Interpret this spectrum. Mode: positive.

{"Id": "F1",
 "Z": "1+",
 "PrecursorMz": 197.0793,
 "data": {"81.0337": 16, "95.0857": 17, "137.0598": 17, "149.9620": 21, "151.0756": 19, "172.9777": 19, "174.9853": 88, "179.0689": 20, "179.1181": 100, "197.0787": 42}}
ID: Best ion formula, uncertain: C10H13O4+. A better scan would help confirm this. Eluted at 62 s.

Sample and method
Acquired on: Q Exactive
Material: bedding
Run type: medium control
Title: ONR RatStudy
